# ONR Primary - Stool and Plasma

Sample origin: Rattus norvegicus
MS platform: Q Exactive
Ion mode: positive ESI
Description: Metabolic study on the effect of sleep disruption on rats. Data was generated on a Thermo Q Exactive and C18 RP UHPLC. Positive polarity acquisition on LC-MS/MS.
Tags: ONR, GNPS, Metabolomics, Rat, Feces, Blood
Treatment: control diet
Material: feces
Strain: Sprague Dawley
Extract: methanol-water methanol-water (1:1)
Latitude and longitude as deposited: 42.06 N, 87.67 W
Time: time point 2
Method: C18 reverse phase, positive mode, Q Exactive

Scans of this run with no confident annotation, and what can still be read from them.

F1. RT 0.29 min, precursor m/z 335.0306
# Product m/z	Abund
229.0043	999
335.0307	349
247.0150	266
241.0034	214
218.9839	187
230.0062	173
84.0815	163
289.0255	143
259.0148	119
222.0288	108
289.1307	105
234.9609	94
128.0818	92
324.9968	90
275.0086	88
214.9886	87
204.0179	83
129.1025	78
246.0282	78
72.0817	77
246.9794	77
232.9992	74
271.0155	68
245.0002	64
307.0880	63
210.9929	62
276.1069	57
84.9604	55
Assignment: Reads as metal adduct ion.

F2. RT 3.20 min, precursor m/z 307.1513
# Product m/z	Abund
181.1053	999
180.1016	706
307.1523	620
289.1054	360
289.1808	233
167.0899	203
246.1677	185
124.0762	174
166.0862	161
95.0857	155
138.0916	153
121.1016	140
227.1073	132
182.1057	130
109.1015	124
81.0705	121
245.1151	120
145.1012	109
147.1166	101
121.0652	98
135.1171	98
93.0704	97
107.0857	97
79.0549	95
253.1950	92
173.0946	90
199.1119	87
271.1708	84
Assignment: Tentative composition C15H24NaO5+. This ion alone may not settle the call.

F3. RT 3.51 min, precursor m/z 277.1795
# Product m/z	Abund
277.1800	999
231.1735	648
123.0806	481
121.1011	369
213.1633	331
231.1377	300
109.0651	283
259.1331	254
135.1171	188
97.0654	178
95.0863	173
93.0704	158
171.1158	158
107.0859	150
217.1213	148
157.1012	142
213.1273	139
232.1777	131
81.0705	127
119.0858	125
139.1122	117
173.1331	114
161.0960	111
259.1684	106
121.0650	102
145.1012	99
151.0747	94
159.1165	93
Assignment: Likely formula C17H24O3 ([M+H]+, ion C17H25O3+).
Peak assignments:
277.1800 precursor
231.1377 C15H19O2+ loss of C2H6O
213.1633 C16H21+ loss of CH2O2 + H2O
213.1273 C15H17O+ loss of C2H8O2
173.1331 C13H17+
161.0960 C11H13O+
159.1165 C12H15+
157.1012 C12H13+
145.1012 C11H13+
139.1122 C9H15O+
135.1171 C10H15+
123.0806 C8H11O+
121.1011 C9H13+
121.0650 C8H9O+
119.0858 C9H11+
109.0651 C7H9O+
107.0859 C8H11+
97.0654 C6H9O+
95.0863 C7H11+
93.0704 C7H9+
81.0705 C6H9+
Structure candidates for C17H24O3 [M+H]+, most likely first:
13-Keto-8(14)-Podocarpen-18-oic acid, CC1(C(=O)O)CCCC2(C)C3CCC(=O)C=C3CCC12: 0.35
CC1(C(=O)O)CCC2C(CCC3=CC(=O)CCC32C)C1: 0.04
CC(C)=C1CC(C)(C(=O)O)C23CCCC12CC(=O)CC3: 0.03
other: 0.58

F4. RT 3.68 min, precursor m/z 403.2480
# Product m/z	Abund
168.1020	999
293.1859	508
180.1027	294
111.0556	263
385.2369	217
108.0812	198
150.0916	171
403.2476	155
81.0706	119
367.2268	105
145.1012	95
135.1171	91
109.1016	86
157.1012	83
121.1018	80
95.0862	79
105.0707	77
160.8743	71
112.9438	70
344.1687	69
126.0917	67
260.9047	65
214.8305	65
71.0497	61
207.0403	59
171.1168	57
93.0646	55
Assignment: The ion is C24H35O5+. A better scan would help confirm this. Much of the strong signal is not assigned to this ion.

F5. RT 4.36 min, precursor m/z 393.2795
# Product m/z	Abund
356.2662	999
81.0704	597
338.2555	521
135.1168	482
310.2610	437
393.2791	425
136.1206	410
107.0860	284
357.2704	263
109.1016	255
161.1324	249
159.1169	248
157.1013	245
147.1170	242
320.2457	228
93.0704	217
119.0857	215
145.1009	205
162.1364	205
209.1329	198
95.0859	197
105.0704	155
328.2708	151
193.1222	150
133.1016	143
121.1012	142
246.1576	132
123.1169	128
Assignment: Low-mass fragments fit 161.1324 C12H17+, 159.1169 C12H15+, 157.1013 C12H13+, 147.1170 C11H15+, 135.1168 C10H15+, 133.1016 C10H13+, 123.1169 C9H15+, 121.1012 C9H13+, 119.0857 C9H11+, 109.1016 C8H13+, 107.0860 C8H11+, 105.0704 C8H9+, 95.0859 C7H11+, 93.0704 C7H9+, 81.0704 C6H9+.

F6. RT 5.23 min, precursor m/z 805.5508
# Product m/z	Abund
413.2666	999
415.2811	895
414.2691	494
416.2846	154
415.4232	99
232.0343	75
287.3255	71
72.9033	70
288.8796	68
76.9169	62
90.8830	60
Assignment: Tentative composition C48H76NaO8+. What was isolated is the M+2 isotope of that ion.

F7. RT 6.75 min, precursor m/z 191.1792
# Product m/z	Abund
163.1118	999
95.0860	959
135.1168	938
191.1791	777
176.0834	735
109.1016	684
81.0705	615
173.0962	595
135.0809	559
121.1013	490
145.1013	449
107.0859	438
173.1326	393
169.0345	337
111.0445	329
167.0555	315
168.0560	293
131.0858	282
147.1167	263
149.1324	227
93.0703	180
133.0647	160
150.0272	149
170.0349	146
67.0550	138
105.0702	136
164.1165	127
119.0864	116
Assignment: The ion is C14H23+.

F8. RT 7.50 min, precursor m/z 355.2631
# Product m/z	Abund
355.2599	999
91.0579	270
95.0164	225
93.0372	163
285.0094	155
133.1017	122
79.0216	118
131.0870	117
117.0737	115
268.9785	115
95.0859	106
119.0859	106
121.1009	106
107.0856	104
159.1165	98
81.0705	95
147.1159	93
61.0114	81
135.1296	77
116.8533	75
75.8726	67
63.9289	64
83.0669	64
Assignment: Low-mass fragments fit 133.1017 C10H13+, 121.1009 C9H13+, 119.0859 C9H11+, 107.0856 C8H11+, 95.0859 C7H11+, 81.0705 C6H9+.
